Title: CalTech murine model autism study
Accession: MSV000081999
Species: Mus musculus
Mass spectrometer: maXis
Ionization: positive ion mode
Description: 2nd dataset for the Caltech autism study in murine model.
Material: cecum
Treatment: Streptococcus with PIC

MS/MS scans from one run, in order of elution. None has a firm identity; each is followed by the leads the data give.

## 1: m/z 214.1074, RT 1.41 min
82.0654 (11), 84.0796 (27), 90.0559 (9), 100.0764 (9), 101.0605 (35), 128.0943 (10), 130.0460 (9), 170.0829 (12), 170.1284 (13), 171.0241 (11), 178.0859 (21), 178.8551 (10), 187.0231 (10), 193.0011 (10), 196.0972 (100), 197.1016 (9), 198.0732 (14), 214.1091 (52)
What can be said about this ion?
Likely formula C10H15NO4 ([M+H]+, ion C10H16NO4+).
Annotated peaks: 82.0654 C5H8N+; 84.0796 C5H10N+; 90.0559 C3H8NO2+; 100.0764 C5H10NO+; 101.0605 C5H9O2+; 178.0859 C10H12NO2+ loss of 2 H2O; 196.0972 C10H14NO3+ loss of H2O; 214.1091 C10H16NO4+ (precursor)

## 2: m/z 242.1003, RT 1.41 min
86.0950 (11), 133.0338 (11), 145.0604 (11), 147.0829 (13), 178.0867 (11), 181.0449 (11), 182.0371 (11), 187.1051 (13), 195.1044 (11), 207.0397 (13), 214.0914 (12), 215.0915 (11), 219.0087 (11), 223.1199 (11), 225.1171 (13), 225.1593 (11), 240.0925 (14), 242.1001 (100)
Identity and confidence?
The ion is C9H17NNaO5+. This ion alone may not settle the call.

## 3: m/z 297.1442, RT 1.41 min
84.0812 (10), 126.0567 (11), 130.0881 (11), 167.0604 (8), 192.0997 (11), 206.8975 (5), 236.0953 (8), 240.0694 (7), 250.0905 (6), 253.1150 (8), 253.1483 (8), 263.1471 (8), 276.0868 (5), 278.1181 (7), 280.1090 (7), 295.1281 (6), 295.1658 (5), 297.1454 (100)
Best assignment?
Tentative composition C14H21N2O5+. This scan alone may not settle the call.

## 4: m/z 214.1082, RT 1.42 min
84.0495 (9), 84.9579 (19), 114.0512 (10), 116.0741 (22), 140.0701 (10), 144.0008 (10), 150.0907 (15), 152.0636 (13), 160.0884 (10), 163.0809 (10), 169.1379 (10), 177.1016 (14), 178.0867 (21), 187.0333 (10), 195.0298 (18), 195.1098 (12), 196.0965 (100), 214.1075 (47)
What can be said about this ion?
The ion is C10H16NO4+.

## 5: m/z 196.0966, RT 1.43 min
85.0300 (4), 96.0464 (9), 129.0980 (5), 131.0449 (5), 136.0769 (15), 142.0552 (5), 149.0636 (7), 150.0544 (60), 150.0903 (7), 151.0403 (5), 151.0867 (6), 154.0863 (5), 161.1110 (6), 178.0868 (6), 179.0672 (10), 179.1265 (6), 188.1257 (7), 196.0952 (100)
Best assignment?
Likely formula C10H13NO3 ([M+H]+, ion C10H14NO3+).
Annotated peaks: 136.0769 C8H10NO+ loss of C2H4O2; 150.0544 C8H8NO2+ loss of C2H6O; 150.0903 C9H12NO+ loss of CH2O2; 151.0403 C8H7O3+ loss of C2H7N; 154.0863 C8H12NO2+ loss of C2H2O; 178.0868 C10H12NO2+ loss of H2O; 196.0952 C10H14NO3+ (precursor)

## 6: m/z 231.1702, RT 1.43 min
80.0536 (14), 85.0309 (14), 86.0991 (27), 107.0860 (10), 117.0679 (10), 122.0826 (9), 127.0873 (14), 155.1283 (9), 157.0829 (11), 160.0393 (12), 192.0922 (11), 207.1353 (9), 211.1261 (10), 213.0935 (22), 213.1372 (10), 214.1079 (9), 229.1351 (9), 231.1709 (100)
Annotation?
The ion is C11H23N2O3+. This scan alone may not settle the call.

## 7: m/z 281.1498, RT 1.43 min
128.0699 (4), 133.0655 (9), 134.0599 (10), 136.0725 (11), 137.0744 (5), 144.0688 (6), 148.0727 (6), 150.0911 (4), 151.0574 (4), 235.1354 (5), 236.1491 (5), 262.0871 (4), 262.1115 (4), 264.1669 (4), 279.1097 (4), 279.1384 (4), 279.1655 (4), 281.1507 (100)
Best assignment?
The ion is C14H21N2O4+. This scan alone may not settle the call.

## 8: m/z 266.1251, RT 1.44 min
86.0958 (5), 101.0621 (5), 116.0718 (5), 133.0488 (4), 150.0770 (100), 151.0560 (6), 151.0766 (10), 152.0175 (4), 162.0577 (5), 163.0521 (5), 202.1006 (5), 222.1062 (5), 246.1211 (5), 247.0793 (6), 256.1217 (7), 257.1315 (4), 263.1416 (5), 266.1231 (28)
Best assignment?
Likely formula C11H15N5O3 ([M+H]+, ion C11H16N5O3+).
Annotated peaks: 86.0958 C5H12N+; 116.0718 C5H10NO2+; 150.0770 C6H8N5+; 266.1231 C11H16N5O3+ (precursor)

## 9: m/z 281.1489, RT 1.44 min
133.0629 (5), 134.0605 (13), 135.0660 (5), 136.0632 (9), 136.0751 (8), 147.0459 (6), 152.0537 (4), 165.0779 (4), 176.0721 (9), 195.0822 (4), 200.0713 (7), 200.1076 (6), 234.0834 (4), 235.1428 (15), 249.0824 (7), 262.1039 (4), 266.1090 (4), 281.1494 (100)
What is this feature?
Tentative composition C14H21N2O4+. This scan alone may not settle the call.

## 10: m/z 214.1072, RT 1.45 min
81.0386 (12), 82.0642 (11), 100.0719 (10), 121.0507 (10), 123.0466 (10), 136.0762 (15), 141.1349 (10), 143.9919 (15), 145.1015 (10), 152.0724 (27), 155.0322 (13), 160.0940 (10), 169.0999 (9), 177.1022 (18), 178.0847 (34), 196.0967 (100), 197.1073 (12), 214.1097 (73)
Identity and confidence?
Mass differences fit H2O to 196.0967, C5H8O4 to 82.0642. By mass alone: 145.1015 C11H13+. No formula scored well. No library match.

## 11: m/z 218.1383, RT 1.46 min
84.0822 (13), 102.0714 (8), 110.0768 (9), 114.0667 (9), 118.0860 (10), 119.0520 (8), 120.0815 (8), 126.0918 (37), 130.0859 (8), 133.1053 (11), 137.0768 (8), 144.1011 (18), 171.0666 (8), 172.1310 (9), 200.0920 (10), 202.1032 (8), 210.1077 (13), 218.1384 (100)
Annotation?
The ion is C10H20NO4+.

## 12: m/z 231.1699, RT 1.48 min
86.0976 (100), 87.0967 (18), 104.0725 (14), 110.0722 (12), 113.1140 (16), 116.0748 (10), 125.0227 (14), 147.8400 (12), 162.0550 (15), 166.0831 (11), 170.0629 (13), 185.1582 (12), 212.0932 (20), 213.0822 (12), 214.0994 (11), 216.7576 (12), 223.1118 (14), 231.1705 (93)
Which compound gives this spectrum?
Tentative composition C11H23N2O3+.

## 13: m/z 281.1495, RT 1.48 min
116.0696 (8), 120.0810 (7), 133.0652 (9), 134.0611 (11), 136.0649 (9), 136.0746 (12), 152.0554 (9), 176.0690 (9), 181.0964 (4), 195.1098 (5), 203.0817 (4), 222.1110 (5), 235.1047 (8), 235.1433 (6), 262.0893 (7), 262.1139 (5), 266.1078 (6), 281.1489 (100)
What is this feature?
The ion is C14H21N2O4+. This scan alone may not settle the call.

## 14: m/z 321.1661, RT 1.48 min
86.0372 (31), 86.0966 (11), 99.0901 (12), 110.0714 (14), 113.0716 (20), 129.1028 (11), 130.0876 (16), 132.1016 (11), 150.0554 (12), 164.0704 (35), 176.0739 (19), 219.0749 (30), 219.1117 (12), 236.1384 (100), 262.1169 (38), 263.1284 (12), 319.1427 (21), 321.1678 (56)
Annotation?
By mass alone: 130.0876 C6H12NO2+, 113.0716 C5H9N2O+, 86.0966 C5H12N+. Ranked ion formulas (unconfirmed): C13H25N2O7+, score 0.14. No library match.

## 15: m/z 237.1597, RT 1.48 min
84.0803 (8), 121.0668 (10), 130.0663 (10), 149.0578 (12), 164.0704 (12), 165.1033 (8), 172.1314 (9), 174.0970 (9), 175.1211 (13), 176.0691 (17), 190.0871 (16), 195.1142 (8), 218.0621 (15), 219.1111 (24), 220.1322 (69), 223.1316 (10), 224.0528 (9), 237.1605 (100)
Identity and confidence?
The ion is C13H21N2O2+.

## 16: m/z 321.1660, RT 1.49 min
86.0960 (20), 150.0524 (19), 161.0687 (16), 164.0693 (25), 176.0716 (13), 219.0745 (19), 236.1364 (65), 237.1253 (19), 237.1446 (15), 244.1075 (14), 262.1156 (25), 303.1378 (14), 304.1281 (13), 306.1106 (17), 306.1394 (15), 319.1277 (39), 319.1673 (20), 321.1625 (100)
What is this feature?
By mass alone: 86.0960 C5H12N+. No formula scored well. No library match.

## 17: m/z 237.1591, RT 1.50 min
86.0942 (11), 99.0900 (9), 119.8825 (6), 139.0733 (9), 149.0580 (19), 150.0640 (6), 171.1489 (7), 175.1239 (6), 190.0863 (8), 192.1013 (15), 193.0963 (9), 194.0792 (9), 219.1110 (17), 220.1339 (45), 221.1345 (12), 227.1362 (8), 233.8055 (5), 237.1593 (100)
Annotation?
Tentative composition C13H21N2O2+.

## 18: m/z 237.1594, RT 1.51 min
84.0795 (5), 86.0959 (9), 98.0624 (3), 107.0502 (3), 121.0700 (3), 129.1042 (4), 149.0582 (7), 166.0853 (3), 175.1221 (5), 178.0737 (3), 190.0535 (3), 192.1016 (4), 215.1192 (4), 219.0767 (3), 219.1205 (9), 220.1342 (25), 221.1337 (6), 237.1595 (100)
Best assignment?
Likely formula C13H20N2O2 ([M+H]+, ion C13H21N2O2+).
Annotated peaks: 84.0795 C5H10N+; 86.0959 C5H12N+; 107.0502 C7H7O+; 166.0853 C9H12NO2+ loss of C4H9N; 175.1221 C11H15N2+ loss of C2H6O2; 192.1016 C11H14NO2+ loss of C2H7N; 220.1342 C13H18NO2+ loss of NH3; 237.1595 C13H21N2O2+ (precursor)

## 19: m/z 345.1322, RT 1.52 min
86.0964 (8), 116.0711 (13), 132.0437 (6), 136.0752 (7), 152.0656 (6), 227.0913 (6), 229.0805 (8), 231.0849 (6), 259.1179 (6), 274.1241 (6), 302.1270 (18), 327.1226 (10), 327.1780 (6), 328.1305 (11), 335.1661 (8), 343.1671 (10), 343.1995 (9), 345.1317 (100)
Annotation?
Mass differences fit H2O to 327.1226, HNCO to 302.1270. By mass alone: 116.0711 C5H10NO2+, 86.0964 C5H12N+. No formula scored well. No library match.

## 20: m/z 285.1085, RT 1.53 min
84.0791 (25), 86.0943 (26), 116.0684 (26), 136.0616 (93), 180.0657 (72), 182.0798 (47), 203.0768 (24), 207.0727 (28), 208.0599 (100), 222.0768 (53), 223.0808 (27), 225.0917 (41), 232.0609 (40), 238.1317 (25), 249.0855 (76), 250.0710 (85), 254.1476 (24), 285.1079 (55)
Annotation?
Tentative composition C12H17N2O6+.
Annotated peaks: 136.0616 C4H10NO4+; 180.0657 C9H10NO3+; 182.0798 C9H12NO3+; 208.0599 C10H10NO4+ loss of C2H7NO2; 222.0768 C11H12NO4+ loss of CH5NO2; 232.0609 C12H10NO4+ loss of 2 H2O + NH3; 249.0855 C12H13N2O4+ loss of 2 H2O; 250.0710 C12H12NO5+ loss of H2O + NH3; 285.1079 C12H17N2O6+ (precursor)

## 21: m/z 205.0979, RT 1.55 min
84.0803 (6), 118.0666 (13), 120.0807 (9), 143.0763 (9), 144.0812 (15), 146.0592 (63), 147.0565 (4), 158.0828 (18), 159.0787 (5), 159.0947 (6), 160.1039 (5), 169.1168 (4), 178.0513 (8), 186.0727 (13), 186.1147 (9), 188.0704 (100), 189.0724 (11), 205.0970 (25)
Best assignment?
Likely formula C11H12N2O2 ([M+H]+, ion C11H13N2O2+). This scan alone may not settle the call.
Candidates for C11H12N2O2 [M+H]+, with the chance of each: 23% Tryptophan, NC(Cc1c[nH]c2ccccc12)C(=O)O; 12% 2-(1H-indol-3-ylmethylamino)acetic acid, O=C(O)CNCc1c[nH]c2ccccc12; 65% other
Annotated peaks: 84.0803 C5H10N+; 120.0807 C8H10N+ loss of C3H3NO2; 144.0812 C10H10N+ loss of CH3NO2; 146.0592 C9H8NO+ loss of C2H5NO; 147.0565 C8H7N2O+ loss of C3H6O; 188.0704 C11H10NO2+ loss of NH3; 205.0970 C11H13N2O2+ (precursor)

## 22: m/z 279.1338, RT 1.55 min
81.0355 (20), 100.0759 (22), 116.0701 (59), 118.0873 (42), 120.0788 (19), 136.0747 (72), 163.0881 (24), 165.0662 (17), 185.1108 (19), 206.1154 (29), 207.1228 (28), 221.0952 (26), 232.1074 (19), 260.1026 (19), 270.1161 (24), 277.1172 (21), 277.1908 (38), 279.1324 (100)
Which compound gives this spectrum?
Tentative composition C14H19N2O4+. The call may need more than this one scan.

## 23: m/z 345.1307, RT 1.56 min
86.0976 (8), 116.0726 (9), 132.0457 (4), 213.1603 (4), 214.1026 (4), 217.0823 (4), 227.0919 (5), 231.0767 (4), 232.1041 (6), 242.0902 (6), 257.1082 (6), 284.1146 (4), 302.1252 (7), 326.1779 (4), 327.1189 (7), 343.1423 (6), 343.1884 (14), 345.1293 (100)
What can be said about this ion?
Mass differences fit H2O to 327.1189, HNCO to 302.1252. By mass alone: 86.0976 C5H12N+. No formula scored well. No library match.

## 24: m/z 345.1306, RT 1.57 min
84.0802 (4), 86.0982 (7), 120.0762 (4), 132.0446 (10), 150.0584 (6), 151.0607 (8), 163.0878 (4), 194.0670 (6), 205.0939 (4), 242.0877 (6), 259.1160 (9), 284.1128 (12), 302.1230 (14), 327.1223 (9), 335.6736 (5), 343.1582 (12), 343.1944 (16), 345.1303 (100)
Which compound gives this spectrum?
Mass differences fit H2O to 327.1223. By mass alone: 84.0802 C5H10N+. No formula scored well. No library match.

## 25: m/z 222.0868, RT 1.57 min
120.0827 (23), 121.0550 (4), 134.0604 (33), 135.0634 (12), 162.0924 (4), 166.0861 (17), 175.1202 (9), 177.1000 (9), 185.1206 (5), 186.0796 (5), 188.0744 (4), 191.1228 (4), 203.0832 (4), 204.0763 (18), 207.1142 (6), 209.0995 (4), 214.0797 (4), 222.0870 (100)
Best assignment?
Tentative composition C10H12N3O3+.
